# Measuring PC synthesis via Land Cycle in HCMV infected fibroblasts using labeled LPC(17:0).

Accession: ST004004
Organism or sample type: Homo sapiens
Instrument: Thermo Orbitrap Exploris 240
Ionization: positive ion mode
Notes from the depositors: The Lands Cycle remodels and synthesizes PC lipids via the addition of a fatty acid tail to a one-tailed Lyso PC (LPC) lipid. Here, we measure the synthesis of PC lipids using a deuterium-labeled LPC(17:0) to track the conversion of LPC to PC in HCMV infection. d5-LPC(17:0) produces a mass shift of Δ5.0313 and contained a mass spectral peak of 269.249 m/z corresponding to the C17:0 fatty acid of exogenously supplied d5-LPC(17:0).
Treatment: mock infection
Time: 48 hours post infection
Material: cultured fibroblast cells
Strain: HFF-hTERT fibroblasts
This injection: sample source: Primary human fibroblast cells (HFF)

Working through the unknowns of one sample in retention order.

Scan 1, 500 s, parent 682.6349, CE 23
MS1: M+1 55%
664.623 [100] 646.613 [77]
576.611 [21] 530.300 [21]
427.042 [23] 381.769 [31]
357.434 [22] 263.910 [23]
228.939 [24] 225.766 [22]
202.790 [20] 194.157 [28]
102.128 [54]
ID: Composition C42H84NO5+; not identified further.

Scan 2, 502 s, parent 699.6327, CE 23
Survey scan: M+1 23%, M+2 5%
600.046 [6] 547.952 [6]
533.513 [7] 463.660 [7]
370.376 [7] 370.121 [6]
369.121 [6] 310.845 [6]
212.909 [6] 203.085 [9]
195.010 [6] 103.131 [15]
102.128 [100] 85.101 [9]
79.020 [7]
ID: Tentative composition C42H84NO6+. What was isolated is the M+1 isotope of that ion.

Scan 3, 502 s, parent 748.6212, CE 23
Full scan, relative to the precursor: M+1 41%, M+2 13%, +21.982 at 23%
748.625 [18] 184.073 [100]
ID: Probably PC O-34:0, C42H86NO7P, as [M+H]+.
Peak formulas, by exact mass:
  184.073 C5H15NO4P+
  748.625 C42H87NO7P+ (precursor)

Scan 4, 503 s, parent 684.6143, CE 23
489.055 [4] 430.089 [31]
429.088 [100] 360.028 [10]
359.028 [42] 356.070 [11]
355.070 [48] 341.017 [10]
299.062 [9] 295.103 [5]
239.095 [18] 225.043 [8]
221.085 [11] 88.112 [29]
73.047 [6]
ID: Likely siloxane background ion. The spectrum may be mixed.

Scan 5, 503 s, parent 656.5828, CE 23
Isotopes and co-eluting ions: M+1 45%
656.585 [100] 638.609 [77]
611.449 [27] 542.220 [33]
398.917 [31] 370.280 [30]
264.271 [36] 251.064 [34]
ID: Composition C39H78NO6+; not identified further. A better scan would help confirm this. Much of the strong signal is not assigned to this ion.

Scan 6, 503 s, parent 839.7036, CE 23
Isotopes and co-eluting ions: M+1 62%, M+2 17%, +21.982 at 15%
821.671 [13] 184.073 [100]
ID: Likely formula C49H95N2O6P ([M+H]+, ion C49H96N2O6P+).
Peak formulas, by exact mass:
  184.073 C5H15NO4P+

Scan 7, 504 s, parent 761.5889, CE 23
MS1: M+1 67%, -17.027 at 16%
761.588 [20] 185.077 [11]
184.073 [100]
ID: Probably PC 34:1, C42H82NO8P, as [M+H]+. What was isolated is the M+1 isotope of that ion.

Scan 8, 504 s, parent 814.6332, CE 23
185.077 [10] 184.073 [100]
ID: Likely formula C46H88NO8P ([M+H]+, ion C46H89NO8P+). Likely class: Glycerophospholipids. A better scan would help confirm this. The spectrum may be mixed.
Peak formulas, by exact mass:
  184.073 C5H15NO4P+

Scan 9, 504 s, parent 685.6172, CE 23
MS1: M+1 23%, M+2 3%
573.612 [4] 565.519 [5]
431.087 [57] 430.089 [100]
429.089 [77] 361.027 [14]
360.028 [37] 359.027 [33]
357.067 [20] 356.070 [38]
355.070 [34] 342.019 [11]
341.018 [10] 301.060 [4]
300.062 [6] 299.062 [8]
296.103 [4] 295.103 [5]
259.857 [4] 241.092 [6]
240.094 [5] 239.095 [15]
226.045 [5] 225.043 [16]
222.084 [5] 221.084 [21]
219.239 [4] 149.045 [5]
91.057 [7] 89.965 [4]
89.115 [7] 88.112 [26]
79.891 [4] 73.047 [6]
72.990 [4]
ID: No formula scored well. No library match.

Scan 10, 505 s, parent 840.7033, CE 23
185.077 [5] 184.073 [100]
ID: Probably SM 44:3;O2, C49H95N2O6P, as [M+H]+. What was isolated is the M+1 isotope of that ion. The spectrum may be mixed.

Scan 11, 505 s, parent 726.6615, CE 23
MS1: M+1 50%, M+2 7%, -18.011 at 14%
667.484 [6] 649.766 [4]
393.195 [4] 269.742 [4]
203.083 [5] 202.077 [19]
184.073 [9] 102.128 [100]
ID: Tentative composition C44H88NO6+.

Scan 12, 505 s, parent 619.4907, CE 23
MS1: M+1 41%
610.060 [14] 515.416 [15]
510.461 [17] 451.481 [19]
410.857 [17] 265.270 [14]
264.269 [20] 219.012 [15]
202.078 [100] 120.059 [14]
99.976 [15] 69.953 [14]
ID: Tentative composition C36H68NaO6+. This ion alone may not settle the call.

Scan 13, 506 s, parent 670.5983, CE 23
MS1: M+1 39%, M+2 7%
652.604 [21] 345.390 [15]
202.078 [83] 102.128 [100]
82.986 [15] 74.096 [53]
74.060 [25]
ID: Composition C40H80NO6+; not identified further. A better scan would help confirm this.

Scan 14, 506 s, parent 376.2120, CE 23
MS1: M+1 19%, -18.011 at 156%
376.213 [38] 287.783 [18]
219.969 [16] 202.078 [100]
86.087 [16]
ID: Tentative composition C21H30NO5+. A better scan would help confirm this.
Peak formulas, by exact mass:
  202.078 C16H10+•
  376.213 C21H30NO5+ (precursor)

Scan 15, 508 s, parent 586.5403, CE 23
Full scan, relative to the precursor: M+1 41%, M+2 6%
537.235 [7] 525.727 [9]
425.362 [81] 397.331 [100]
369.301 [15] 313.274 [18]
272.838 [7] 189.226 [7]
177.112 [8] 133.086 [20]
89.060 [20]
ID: Composition C35H72NO5+; not identified further. Much of the strong signal is not assigned to this ion.

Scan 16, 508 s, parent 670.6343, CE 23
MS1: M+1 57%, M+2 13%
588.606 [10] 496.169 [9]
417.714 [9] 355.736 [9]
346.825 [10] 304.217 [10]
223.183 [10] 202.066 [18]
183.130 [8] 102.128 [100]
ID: Tentative composition C41H84NO5+.
Peak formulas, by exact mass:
  588.606 C40H78NO+
